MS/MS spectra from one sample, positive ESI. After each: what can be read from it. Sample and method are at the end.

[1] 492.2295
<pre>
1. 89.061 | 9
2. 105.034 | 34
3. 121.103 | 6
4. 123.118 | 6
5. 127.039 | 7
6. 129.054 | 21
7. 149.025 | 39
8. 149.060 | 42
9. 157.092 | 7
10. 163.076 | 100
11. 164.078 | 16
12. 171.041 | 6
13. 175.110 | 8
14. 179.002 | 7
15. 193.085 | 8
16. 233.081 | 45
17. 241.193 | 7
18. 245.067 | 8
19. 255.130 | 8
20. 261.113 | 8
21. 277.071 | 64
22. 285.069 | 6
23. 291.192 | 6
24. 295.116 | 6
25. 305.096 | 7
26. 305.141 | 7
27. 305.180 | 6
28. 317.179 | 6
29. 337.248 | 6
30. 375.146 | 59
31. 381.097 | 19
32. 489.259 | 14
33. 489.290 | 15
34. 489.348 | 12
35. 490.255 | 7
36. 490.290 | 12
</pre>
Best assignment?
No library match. No formula scored well. Small ions: 123.118 C9H15+, 121.103 C9H13+, 89.061 C4H9O2+. Elutes at 5.8 min.

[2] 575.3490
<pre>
1. 97.102 | 26 C7H13+
2. 107.087 | 10 C8H11+
3. 125.097 | 69 C8H13O+
4. 126.100 | 4
5. 135.083 | 5 C9H11O+
6. 143.108 | 13 C8H15O2+
7. 153.093 | 14 C9H13O2+
8. 171.103 | 84 C9H15O3+
9. 172.106 | 6
10. 189.114 | 62 C9H17O4+
11. 190.119 | 6
12. 227.130 | 100 C12H19O4+
13. 228.132 | 18
14. 245.141 | 25 C12H21O5+
15. 261.113 | 21 C15H17O4+
16. 277.184 | 5 C17H25O3+
17. 293.212 | 4 C18H29O3+
18. 295.194 | 7 C17H27O4+
19. 337.107 | 32
20. 338.112 | 7
21. 365.139 | 11
22. 369.230 | 42 C20H33O6+
23. 370.232 | 10
24. 387.240 | 56 C20H35O7+
25. 388.244 | 16
26. 397.227 | 13 C21H33O7+
27. 397.311 | 5 C27H41O2+
28. 398.231 | 4
29. 399.244 | 5 C21H35O7+
30. 415.236 | 23 C21H35O8+
31. 416.238 | 7
32. 539.328 | 21 C29H47O9+ (2 H2O lost)
33. 540.331 | 5
34. 557.335 | 18 C29H49O10+ (H2O lost)
35. 558.338 | 5
36. 573.315 | 6
</pre>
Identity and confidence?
Tentative composition C29H51O11+. Elutes at 5.8 min.

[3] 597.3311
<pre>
1. 81.071 | 1 C6H9+
2. 83.087 | 1 C6H11+
3. 107.087 | 2 C8H11+
4. 117.091 | 1 C6H13O2+
5. 123.082 | 1 C8H11O+
6. 125.098 | 6 C8H13O+
7. 137.098 | 2 C9H13O+
8. 149.060 | 2 C9H9O2+
9. 167.105 | 1
10. 171.102 | 3 C9H15O3+
11. 183.102 | 2
12. 189.114 | 2 C9H17O4+
13. 211.099 | 8 C11H15O4+
14. 227.129 | 9 C12H19O4+
15. 228.132 | 2
16. 245.070 | 1
17. 245.145 | 1
18. 249.113 | 1
19. 261.110 | 2
20. 279.170 | 1
21. 337.107 | 1
22. 355.173 | 1
23. 361.216 | 1
24. 387.245 | 3
25. 389.175 | 4
26. 395.211 | 2 C21H31O7+
27. 397.227 | 1 C21H33O7+
28. 409.224 | 26
29. 410.225 | 6
30. 413.220 | 2
31. 415.242 | 2 C23H36NaO5+
32. 437.220 | 9 C21H34NaO8+
33. 438.225 | 2
34. 594.332 | 2
35. 595.353 | 11
36. 597.331 | 100 C29H50NaO11+ precursor
</pre>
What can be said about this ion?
Tentative composition C29H50NaO11+. Elutes at 5.8 min.

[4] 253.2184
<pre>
1. 79.056 | 3
2. 81.071 | 4 C6H9+
3. 83.086 | 3
4. 93.072 | 3
5. 95.086 | 3
6. 99.045 | 2
7. 105.036 | 4
8. 105.072 | 2
9. 107.086 | 7 C8H11+
10. 109.065 | 2
11. 111.084 | 3
12. 113.061 | 14 C6H9O2+
13. 121.100 | 2
14. 123.084 | 2
15. 125.095 | 3
16. 127.076 | 23 C7H11O2+
17. 128.081 | 5
18. 129.092 | 8 C7H13O2+
19. 135.117 | 6 C10H15+
20. 141.092 | 100 C8H13O2+
21. 142.097 | 5
22. 153.092 | 5 C9H13O2+
23. 163.075 | 2
24. 167.107 | 2
25. 169.123 | 5 C10H17O2+ (C6H12 lost)
26. 197.132 | 2
27. 197.156 | 4
28. 251.125 | 3
</pre>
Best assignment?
Likely formula C16H28O2 ([M+H]+, ion C16H29O2+). Elutes at 5.8 min.

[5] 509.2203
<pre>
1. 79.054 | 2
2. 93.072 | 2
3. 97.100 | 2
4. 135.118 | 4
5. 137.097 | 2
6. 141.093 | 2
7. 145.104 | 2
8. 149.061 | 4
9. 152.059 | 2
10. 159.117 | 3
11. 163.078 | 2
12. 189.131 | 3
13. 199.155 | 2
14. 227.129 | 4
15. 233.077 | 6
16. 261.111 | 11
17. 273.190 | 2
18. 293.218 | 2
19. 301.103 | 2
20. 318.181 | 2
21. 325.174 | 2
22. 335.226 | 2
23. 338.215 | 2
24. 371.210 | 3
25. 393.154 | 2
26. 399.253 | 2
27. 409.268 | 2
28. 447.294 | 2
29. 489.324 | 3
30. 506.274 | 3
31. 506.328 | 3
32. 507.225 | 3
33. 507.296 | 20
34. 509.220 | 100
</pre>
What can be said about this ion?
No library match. No formula scored well. Small ions: 135.118 C10H15+, 97.100 C7H13+. Elutes at 5.8 min.

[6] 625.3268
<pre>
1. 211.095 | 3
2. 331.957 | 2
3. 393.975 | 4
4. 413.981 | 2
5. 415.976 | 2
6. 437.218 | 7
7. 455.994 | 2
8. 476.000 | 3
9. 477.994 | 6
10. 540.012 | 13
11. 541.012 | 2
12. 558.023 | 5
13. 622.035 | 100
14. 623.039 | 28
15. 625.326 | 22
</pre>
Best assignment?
Tentative composition C30H50NaO12+. This ion alone may not settle the call. Much of the strong signal is not assigned to this ion. Elutes at 5.9 min.

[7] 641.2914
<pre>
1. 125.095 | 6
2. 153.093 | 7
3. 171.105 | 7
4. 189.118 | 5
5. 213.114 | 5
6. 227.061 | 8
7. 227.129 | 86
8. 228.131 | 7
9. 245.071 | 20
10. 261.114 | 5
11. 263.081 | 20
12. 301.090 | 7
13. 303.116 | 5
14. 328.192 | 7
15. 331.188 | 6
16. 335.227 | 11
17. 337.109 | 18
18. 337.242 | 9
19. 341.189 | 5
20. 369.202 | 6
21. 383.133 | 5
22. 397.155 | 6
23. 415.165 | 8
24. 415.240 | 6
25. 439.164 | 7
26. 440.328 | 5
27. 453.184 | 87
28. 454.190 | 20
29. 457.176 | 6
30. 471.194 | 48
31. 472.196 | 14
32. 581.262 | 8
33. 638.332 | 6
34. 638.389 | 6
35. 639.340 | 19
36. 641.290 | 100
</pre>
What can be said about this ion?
Tentative composition C30H50KO12+. This ion alone may not settle the call. Elutes at 5.9 min.

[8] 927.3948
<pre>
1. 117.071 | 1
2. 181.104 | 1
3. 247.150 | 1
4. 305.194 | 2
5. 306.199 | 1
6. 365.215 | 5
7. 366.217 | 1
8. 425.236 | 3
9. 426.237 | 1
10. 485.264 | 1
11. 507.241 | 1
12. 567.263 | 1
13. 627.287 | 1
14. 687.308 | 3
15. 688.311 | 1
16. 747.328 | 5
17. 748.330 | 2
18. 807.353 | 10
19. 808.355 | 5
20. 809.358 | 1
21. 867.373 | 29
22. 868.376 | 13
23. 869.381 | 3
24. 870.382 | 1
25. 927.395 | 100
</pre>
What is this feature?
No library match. No formula scored well. Losses from the precursor: C2H4O2 to 867.373, C6H12O6 to 747.328. Elutes at 5.9 min.

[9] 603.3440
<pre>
1. 97.101 | 11 C7H13+
2. 107.086 | 8 C8H11+
3. 125.098 | 25 C8H13O+
4. 153.091 | 13 C9H13O2+
5. 157.097 | 6
6. 171.103 | 41 C9H15O3+
7. 172.107 | 6
8. 189.112 | 31 C9H17O4+
9. 190.117 | 11
10. 191.109 | 5 C12H15O2+
11. 227.129 | 100 C12H19O4+
12. 228.132 | 13
13. 245.136 | 9 C19H17+
14. 261.113 | 15 C15H17O4+
15. 262.116 | 7
16. 291.160 | 6 C17H23O4+
17. 291.197 | 8 C18H27O3+
18. 305.179 | 6 C18H25O4+
19. 337.108 | 7
20. 337.237 | 7 C20H33O4+
21. 365.139 | 36
22. 366.137 | 8
23. 367.147 | 6
24. 379.217 | 11 C21H31O6+
25. 395.173 | 9
26. 397.226 | 71 C21H33O7+
27. 398.232 | 15
28. 415.238 | 51 C21H35O8+
29. 416.238 | 13
30. 417.232 | 6 C17H37O11+
31. 549.313 | 14 C30H45O9+ (3 H2O lost)
32. 567.322 | 9 C30H47O10+ (2 H2O lost)
33. 585.335 | 15 C30H49O11+ (H2O lost)
34. 586.336 | 8
35. 601.338 | 10
36. 601.388 | 7
</pre>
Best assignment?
Tentative composition C30H51O12+. Elutes at 5.9 min.

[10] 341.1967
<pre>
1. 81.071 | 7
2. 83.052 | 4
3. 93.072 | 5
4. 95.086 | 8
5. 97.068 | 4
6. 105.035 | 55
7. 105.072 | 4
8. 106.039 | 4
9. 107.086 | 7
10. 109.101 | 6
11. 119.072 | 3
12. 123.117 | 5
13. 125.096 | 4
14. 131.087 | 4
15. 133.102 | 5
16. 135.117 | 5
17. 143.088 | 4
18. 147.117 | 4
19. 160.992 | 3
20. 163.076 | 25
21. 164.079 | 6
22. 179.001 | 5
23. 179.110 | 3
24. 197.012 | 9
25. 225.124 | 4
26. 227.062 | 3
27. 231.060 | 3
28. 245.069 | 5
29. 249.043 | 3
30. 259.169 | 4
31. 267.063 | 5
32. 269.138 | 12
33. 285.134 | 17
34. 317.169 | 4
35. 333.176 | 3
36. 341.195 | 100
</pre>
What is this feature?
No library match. Tentative formulas, best first: C18H29O6+, score 0.49. Losses from the precursor: C4H8 to 285.134. Small ions: 95.086 C7H11+, 81.071 C6H9+. Elutes at 5.9 min.

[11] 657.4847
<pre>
1. 99.081 | 6 C6H11O+
2. 101.097 | 3
3. 115.077 | 8 C6H11O2+
4. 117.092 | 100 C6H13O2+
5. 118.092 | 3
6. 125.097 | 3
7. 171.103 | 5 C9H15O3+
8. 175.134 | 51 C9H19O3+
9. 176.140 | 3
10. 195.959 | 7
11. 227.130 | 8 C12H19O4+
12. 233.176 | 17 C12H25O4+
13. 287.117 | 3
14. 291.216 | 3
15. 309.233 | 3
16. 311.128 | 8
17. 315.160 | 8 C19H23O4+
18. 331.191 | 3
19. 337.105 | 4
20. 341.130 | 7
21. 341.195 | 9
22. 342.141 | 5
23. 343.132 | 3
24. 345.167 | 4
25. 351.187 | 6
26. 359.144 | 4
27. 360.141 | 3
28. 365.141 | 3
29. 369.197 | 5
30. 370.200 | 4
31. 371.211 | 4
32. 387.213 | 5
33. 389.221 | 4
34. 397.224 | 4
35. 453.251 | 4
36. 655.351 | 6
</pre>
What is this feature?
[M+H]+ of C33H68O12, probably PPG (11), CC(O)COC(C)COC(C)COC(C)COC(C)COC(C)COC(C)COC(C)COC(C)COC(C)COC(C)CO. Likely class: Organooxygen compounds. A better scan would help confirm this. Elutes at 5.9 min.
Structure candidates for C33H68O12 [M+H]+, most likely first: PPG (11), CC(O)COC(C)COC(C)COC(C)COC(C)COC(C)COC(C)COC(C)COC(C)COC(C)COC(C)CO 0.76; none of these 0.24

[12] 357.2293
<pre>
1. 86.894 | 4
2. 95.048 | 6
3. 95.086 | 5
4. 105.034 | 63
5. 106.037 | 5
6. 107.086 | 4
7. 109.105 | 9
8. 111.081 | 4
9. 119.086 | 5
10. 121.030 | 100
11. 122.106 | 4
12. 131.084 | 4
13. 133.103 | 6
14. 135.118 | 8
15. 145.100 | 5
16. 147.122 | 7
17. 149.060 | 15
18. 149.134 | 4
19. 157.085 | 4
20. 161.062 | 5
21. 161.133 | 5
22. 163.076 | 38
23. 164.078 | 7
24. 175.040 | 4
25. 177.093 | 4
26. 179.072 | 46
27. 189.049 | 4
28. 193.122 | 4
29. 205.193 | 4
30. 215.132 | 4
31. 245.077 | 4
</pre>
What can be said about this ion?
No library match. Tentative formulas, best first: C20H29N4O2+, score 0.14. Small ions: 135.118 C10H15+. Elutes at 6.0 min.

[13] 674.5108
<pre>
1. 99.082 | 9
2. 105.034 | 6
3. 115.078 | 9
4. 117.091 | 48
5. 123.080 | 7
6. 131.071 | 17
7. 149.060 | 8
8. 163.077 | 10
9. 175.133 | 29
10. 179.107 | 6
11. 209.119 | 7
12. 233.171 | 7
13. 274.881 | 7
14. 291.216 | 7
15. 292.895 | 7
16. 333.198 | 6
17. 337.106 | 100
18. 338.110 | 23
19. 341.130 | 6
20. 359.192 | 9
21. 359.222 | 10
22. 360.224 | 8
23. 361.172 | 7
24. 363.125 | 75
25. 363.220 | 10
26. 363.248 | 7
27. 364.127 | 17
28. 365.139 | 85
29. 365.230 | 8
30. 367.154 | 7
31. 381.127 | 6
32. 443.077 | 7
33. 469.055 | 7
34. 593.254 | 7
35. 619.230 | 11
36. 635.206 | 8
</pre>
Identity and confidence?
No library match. Tentative formulas, best first: C37H73NO7P+, score 0.52. The first would be C37H72NO7P as [M+H]+. Under C37H73NO7P+: peaks explained: 209.119 C12H17O3+, 179.107 C11H15O2+, 175.133 C9H19O3+, 163.077 C10H11O2+, 149.060 C9H9O2+, 131.071 C6H11O3+, 123.080 C8H11O+, 117.091 C6H13O2+, 105.034 C7H5O+, 99.082 C6H11O+. Elutes at 6.0 min.

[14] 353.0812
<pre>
1. 100.993 | 2
2. 105.034 | 100 C7H5O+ benzoyl
3. 106.039 | 5
4. 135.116 | 3
5. 145.018 | 7
6. 147.983 | 2
7. 149.061 | 65 C9H9O2+ (piece *CCOC(=O)c1ccccc1)
8. 150.065 | 4
9. 160.991 | 29
10. 163.029 | 7
11. 167.110 | 2
12. 179.003 | 25
13. 180.007 | 3
14. 181.038 | 2
15. 184.006 | 2
16. 189.092 | 2
17. 193.970 | 4
18. 197.013 | 40
19. 198.017 | 3
20. 208.060 | 3
21. 209.153 | 3
22. 211.975 | 4
23. 215.024 | 30 C14H8K+
24. 216.027 | 3
25. 229.994 | 2
26. 233.041 | 3
27. 249.044 | 8
28. 267.055 | 6
29. 268.056 | 2
30. 285.068 | 8
31. 293.073 | 11
32. 311.082 | 12
</pre>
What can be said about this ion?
[M+K]+ of C18H18O5, probably Diethylene glycol dibenzoate, O=C(OCCOCCOC(=O)c1ccccc1)c1ccccc1. Elutes at 6.1 min.
Structure candidates for C18H18O5 [M+K]+, most likely first: Diethylene glycol dibenzoate, O=C(OCCOCCOC(=O)c1ccccc1)c1ccccc1 0.87; none of these 0.13

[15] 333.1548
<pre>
1. 105.034 | 47 C7H5O+
2. 106.038 | 4
3. 149.061 | 100 C9H9O2+
4. 150.064 | 10
5. 160.992 | 11
6. 179.002 | 12
7. 197.013 | 12
8. 215.024 | 11
9. 267.055 | 2
</pre>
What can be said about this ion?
Tentative composition C16H21N4O4+. The call may need more than this one scan. Elutes at 6.1 min.
Structure candidates for C16H20N4O4 [M+H]+, most likely first: Glutaminyl-tryptophan, NC(=O)CCC(N)C(=O)NC(Cc1c[nH]c2ccccc12)C(=O)O 0.27; none of these 0.73

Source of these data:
MS platform: maXis
Material: swab
Dose: high
Title: International Space Station Swab Testing - Maxis
